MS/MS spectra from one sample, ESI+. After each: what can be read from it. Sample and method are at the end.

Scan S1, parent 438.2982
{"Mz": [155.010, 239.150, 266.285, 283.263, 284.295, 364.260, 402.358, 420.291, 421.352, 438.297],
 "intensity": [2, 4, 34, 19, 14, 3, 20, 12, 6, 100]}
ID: Likely the lipid LPE O-16:1 (C21H44NO6P, [M+H]+). Estimated probability 0.87. Retention time: 119 s.

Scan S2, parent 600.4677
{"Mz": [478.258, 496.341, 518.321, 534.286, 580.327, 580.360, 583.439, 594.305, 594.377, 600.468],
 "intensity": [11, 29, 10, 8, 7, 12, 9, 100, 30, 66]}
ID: Best ion formula, uncertain: C30H66NO10+. This scan alone may not settle the call. Some main peaks are unassigned, so the spectrum may be mixed. Retention time: 100 s.

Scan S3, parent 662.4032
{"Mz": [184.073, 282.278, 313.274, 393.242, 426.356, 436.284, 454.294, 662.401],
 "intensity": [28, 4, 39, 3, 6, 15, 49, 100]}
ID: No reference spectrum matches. Tentative formulas, best first: C40H56NO7+ (83% of fragment height). Retention time: 103 s.

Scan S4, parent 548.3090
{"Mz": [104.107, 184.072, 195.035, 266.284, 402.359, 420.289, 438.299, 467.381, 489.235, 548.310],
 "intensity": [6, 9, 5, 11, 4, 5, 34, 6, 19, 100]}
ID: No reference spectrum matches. No formula scored well. Neutral losses: C3H9N to 489.235. Low-mass fragments fit 104.107 C5H14NO+. Retention time: 120 s.

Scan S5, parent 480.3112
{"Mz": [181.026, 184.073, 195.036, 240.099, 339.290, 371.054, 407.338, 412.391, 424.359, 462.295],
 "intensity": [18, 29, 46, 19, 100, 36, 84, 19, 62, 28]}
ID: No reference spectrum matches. No formula scored well. Retention time: 112 s.

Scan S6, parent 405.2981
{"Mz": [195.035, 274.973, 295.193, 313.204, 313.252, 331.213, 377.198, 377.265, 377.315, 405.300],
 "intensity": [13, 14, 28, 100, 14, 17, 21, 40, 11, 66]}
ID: Best ion formula, uncertain: C25H41O4+. This scan alone may not settle the call. Some main peaks are unassigned, so the spectrum may be mixed. Retention time: 140 s.

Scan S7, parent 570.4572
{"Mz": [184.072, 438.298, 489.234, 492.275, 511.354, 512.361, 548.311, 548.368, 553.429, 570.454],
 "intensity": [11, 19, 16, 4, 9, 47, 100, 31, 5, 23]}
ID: Best ion formula, uncertain: C29H64NO9+. This scan alone may not settle the call. Some main peaks are unassigned, so the spectrum may be mixed. Retention time: 120 s.

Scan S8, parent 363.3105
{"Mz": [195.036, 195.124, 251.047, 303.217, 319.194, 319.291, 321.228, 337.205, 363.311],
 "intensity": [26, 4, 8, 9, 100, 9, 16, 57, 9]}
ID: Best ion formula, uncertain: C20H43O5+. This ion alone may not settle the call. Some main peaks are unassigned, so the spectrum may be mixed. Retention time: 115 s.

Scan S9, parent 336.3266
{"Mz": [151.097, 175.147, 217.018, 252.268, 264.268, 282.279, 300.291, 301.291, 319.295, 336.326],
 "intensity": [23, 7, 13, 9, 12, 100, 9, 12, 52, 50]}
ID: Best ion formula, uncertain: C22H42NO+. This scan alone may not settle the call. Estimated probability 0.90. Retention time: 112 s.

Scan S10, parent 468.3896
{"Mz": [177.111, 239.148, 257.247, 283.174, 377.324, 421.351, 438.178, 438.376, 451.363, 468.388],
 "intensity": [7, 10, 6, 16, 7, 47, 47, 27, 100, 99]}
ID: Peaks explained: 451.363 C24H51O7+, 421.351 C23H49O6+. [M+NH4]+ of C24H50O7; a weak lead is Hexaethylene glycol monododecyl ether, CCCCCCCCCCCCOCCOCCOCCOCCOCCOCCO or something close to it. Likely class: Organooxygen compounds. Estimated probability 0.54. Retention time: 108 s.
Ranked candidates for C24H50O7 [M+NH4]+: Hexaethylene glycol monododecyl ether, CCCCCCCCCCCCOCCOCCOCCOCCOCCOCCO: 54%; not listed: 46%

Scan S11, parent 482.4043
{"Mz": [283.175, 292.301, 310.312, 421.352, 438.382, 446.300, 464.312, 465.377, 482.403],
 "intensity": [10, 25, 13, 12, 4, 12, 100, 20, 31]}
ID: Best ion formula, uncertain: C25H56NO7+. Some main peaks are unassigned, so the spectrum may be mixed. Retention time: 134 s.

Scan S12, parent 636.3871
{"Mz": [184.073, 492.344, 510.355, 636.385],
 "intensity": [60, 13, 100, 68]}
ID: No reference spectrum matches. Tentative formulas, best first: C38H54NO7+ (84% of fragment height). Retention time: 116 s.

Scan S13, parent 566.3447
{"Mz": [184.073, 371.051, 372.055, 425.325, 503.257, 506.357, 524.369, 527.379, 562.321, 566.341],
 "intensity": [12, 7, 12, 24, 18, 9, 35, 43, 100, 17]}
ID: The ion is C27H53NO9P+. This scan alone may not settle the call. Some main peaks are unassigned, so the spectrum may be mixed. Retention time: 145 s.

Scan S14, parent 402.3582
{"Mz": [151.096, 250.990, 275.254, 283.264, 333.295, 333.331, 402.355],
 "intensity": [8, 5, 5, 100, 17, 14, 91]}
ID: Best ion formula, uncertain: C23H48NO4+. This scan alone may not settle the call. Estimated probability 0.85. Retention time: 119 s.

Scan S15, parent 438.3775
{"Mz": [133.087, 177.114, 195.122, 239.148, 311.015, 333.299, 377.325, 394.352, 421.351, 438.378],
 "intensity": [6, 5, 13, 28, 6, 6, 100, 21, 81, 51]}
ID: Ion C23H52NO6+, likely [M+NH4]+ of C23H48O6; structure open. Likely class: Organooxygen compounds. This scan alone may not settle the call. Estimated probability 0.88. Retention time: 108 s.
Ranked candidates for C23H48O6 [M+NH4]+: 2-[2-[2-[2-(2-tridecoxyethoxy)ethoxy]ethoxy]ethoxy]ethanol, CCCCCCCCCCCCCOCCOCCOCCOCCOCCO: 30%; not listed: 70%

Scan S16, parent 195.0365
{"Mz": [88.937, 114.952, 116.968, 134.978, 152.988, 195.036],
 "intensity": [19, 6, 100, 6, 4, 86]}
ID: Reads as inorganic or metal-containing ion. Estimated probability 0.80. Retention time: 132 s.

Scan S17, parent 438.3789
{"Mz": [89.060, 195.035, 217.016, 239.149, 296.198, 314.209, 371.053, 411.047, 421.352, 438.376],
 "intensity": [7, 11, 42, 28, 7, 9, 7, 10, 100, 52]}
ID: Ion C23H52NO6+, likely [M+NH4]+ of C23H48O6; structure open. Likely class: Organooxygen compounds. This scan alone may not settle the call. Estimated probability 0.92. Retention time: 133 s.
Ranked candidates for C23H48O6 [M+NH4]+: 2-[2-[2-[2-(2-tridecoxyethoxy)ethoxy]ethoxy]ethoxy]ethanol, CCCCCCCCCCCCCOCCOCCOCCOCCOCCO: 30%; not listed: 70%

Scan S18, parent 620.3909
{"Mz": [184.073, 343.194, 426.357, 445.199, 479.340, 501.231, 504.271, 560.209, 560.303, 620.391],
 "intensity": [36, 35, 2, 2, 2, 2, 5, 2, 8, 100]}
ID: Best ion formula, uncertain: C31H59NO9P+. This scan alone may not settle the call. Retention time: 111 s.

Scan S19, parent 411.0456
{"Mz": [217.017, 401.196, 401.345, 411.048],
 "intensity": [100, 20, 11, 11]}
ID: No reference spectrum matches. Tentative formulas, best first: C16H15N2O9S+ (42% of fragment height). Retention time: 118 s.

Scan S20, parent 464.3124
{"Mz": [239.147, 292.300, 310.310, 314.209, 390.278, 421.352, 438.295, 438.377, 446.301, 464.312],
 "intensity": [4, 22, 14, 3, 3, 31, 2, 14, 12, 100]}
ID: The ion is C23H47NO6P+. Likely class: Glycerophospholipids. Estimated probability 0.98. Retention time: 133 s.

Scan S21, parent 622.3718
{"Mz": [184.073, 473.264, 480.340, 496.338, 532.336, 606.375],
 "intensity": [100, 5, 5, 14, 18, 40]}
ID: Assigned ions: 496.338 C24H51NO7P+, 473.264 C24H42O7P+, 184.073 C5H15NO4P+. A weak lead: PC 22:2;O2, C30H56NO10P, [M+H]+. Estimated probability 0.59. Retention time: 114 s.

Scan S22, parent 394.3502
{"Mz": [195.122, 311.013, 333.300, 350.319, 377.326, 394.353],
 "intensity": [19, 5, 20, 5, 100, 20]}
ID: Ion C21H48NO5+, likely [M+NH4]+ of C21H44O5; structure open. Likely class: Organooxygen compounds. Estimated probability 0.88. Retention time: 107 s.
Ranked candidates for C21H44O5 [M+NH4]+: 2-[2-[2-(2-tridecoxyethoxy)ethoxy]ethoxy]ethanol, CCCCCCCCCCCCCOCCOCCOCCOCCO: 25%; 2-[2-[2-[2-(11-methyldodecoxy)ethoxy]ethoxy]ethoxy]ethanol, CC(C)CCCCCCCCCCOCCOCCOCCOCCO: 3%; not listed: 72%

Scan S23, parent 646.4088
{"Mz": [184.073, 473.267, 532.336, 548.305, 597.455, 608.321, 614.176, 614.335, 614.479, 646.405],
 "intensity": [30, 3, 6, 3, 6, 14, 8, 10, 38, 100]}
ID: Best ion formula, uncertain: C33H61NO9P+. This scan alone may not settle the call. Retention time: 121 s.

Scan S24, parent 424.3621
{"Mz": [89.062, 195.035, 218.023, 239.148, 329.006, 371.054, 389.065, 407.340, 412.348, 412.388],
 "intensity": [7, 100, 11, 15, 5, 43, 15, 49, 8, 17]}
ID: Fragments: 407.340 C22H47O6+, 239.148 C10H23O6+. Best ion formula, uncertain: C22H50NO6+. Some main peaks are unassigned, so the spectrum may be mixed. Retention time: 112 s.

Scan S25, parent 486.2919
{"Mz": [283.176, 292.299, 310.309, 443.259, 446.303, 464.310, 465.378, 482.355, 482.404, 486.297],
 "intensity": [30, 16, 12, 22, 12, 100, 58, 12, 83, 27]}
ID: Best ion formula, uncertain: C23H46NNaO6P+. This ion alone may not settle the call. Some main peaks are unassigned, so the spectrum may be mixed. Retention time: 134 s.

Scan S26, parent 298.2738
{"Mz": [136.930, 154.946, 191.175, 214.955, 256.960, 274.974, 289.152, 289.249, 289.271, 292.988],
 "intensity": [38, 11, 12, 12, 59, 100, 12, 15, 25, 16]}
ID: Best ion formula, uncertain: C18H36NO2+. Some main peaks are unassigned, so the spectrum may be mixed. Retention time: 117 s.

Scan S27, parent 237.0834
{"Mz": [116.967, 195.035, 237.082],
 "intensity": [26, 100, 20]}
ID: Reads as calcium adduct ion (CaC8H21O3S+). Estimated probability 0.93. Retention time: 132 s.

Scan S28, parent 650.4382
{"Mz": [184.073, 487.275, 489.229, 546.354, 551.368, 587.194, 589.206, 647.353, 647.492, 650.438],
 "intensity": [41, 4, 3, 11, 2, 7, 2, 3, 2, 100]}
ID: Main product ions: 551.368 C28H56O8P+, 546.354 C28H53NO7P+, 184.073 C5H15NO4P+. Likely the lipid PC 25:1;O (C33H64NO9P, [M+H]+). Estimated probability 0.76. Retention time: 139 s.

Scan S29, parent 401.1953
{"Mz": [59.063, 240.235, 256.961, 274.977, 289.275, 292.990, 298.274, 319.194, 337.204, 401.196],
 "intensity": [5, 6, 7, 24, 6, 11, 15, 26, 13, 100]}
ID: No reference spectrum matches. No formula scored well. Retention time: 118 s.

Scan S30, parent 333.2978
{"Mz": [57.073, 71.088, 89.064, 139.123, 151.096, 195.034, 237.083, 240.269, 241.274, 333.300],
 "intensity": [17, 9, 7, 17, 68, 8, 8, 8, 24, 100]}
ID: Ion C19H41O4+, likely [M+H]+ of C19H40O4; structure open. Retention time: 110 s.

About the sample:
Organism or sample type: Rattus norvegicus
Study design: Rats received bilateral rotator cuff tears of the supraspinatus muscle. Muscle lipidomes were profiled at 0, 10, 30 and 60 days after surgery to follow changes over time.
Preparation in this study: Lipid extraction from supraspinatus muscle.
Time: 60 days after surgery
Setting: left shoulder
Health: rotator cuff tear
Material: supraspinatus muscle
Dataset: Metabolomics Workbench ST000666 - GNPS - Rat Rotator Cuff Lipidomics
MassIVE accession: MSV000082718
